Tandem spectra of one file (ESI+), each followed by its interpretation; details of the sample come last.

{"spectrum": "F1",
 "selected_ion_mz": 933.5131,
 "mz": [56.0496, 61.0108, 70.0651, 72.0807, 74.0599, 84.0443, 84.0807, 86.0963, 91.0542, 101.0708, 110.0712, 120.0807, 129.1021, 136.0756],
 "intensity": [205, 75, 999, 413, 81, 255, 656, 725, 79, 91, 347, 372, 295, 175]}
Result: Fragments with one fitting formula: 136.0756 C8H10NO+, 129.1021 C6H13N2O+, 120.0807 C8H10N+, 110.0712 C5H8N3+, 101.0708 C4H9N2O+, 91.0542 C7H7+, 86.0963 C5H12N+, 84.0807 C5H10N+, 84.0443 C4H6NO+, 74.0599 C3H8NO+, 72.0807 C4H10N+, 70.0651 C4H8N+, 56.0496 C3H6N+. Often a marker: 136.0756 (tyrosine immonium), 120.0807 (phenylalanine immonium), 110.0712 (histidine immonium); isomers are possible. Formula: undetermined. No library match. Retention 5.3 min.

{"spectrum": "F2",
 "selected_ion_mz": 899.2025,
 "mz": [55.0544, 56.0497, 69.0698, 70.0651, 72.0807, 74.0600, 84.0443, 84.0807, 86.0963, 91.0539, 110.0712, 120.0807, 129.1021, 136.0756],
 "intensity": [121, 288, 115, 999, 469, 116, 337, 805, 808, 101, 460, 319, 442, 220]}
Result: Fragments with one fitting formula: 136.0756 C8H10NO+, 129.1021 C6H13N2O+, 120.0807 C8H10N+, 110.0712 C5H8N3+, 91.0539 C7H7+, 86.0963 C5H12N+, 84.0807 C5H10N+, 84.0443 C4H6NO+, 74.0600 C3H8NO+, 72.0807 C4H10N+, 70.0651 C4H8N+, 69.0698 C5H9+, 56.0497 C3H6N+, 55.0544 C4H7+. Often a marker: 136.0756 (tyrosine immonium), 120.0807 (phenylalanine immonium), 110.0712 (histidine immonium); isomers are possible. Formula: undetermined. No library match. Retention 5.3 min.

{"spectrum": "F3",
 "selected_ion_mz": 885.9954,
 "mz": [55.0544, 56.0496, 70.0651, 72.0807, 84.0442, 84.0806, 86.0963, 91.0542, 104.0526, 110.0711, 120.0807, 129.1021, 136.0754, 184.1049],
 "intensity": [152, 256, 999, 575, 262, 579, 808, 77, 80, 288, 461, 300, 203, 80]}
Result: Fragments with one fitting formula: 136.0754 C8H10NO+, 129.1021 C6H13N2O+, 120.0807 C8H10N+, 110.0711 C5H8N3+, 91.0542 C7H7+, 86.0963 C5H12N+, 84.0806 C5H10N+, 84.0442 C4H6NO+, 72.0807 C4H10N+, 70.0651 C4H8N+, 56.0496 C3H6N+, 55.0544 C4H7+. Often a marker: 136.0754 (tyrosine immonium), 120.0807 (phenylalanine immonium), 110.0711 (histidine immonium); isomers are possible. Formula: undetermined. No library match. Retention 5.3 min.

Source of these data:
Source: Mus musculus
Instrument: Q Exactive
Extract: 70% methanol
Material: ileum
Project: BAAT knockout mouse metabolome
Keywords: Mouse, bile acid, BAAT
